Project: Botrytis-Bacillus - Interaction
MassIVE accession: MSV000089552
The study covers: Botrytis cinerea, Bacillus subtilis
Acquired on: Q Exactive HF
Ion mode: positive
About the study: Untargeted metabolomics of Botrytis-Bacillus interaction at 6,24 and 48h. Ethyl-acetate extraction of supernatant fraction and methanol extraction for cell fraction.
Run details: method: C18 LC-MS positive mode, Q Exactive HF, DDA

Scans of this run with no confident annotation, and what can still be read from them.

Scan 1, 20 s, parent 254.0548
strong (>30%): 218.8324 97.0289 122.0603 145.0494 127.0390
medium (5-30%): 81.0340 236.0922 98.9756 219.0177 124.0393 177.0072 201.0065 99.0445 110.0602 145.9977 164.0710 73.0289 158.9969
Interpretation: Precursor loses H2O + NH3 to 219.0177. Fragments with one fitting formula: 124.0393 C6H6NO2+, 122.0603 C7H8NO+, 99.0445 C5H7O2+, 97.0289 C5H5O2+, 81.0340 C5H5O+, 73.0289 C3H5O2+. Formula: undetermined. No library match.

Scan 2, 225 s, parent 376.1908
strong (>30%): 256.1331 [C16H18NO2+ loss of C8H8O] 121.0650 [C8H9O+] 228.1385 [C15H18NO+ loss of C9H8O2]
medium (5-30%): 74.0969 [C4H12N+]
weak (<5%): 50.0720 58.9853
Interpretation: Ion formula probably C24H26NO3+. Estimated probability 0.77.

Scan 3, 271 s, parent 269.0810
strong (>30%): 223.0753 [C15H11O2+ loss of CH2O2] 241.0974
medium (5-30%): 196.0750
weak (<5%): 253.9129 124.9735 126.8588
Interpretation: Likely formula C16H12O4 ([M+H]+, ion C16H13O4+). Estimated probability 0.75.
Ranked candidates for C16H12O4 [M+H]+: 0.12 Isoxepac, O=C(O)Cc1ccc2c(c1)C(=O)c1ccccc1CO2 | 0.88 none of these

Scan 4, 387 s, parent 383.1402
strong (>30%): 327.0777 [C18H16O4P+ loss of C4H8]
medium (5-30%): 57.0705 [C4H9+] 383.1416 [precursor] 233.0349 303.3232
weak (<5%): 153.0700 [C12H9+] 333.8872 251.0428 251.2898 141.1049
Interpretation: [M+H]+ of C22H23O4P; a weak lead is (2-tert-butylphenyl) diphenyl phosphate, CC(C)(C)c1ccccc1OP(=O)(Oc1ccccc1)Oc1ccccc1 or something close to it. Estimated probability 0.51.
Ranked candidates for C22H23O4P [M+H]+: 0.31 (2-tert-butylphenyl) diphenyl phosphate, CC(C)(C)c1ccccc1OP(=O)(Oc1ccccc1)Oc1ccccc1 | 0.22 (4-tert-butylphenyl) diphenyl phosphate, CC(C)(C)c1ccc(OP(=O)(Oc2ccccc2)Oc2ccccc2)cc1 | 0.47 none of these

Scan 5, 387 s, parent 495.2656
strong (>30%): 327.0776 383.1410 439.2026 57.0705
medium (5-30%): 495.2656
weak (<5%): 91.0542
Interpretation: Likely formula C30H39O4P ([M+H]+, ion C30H40O4P+).
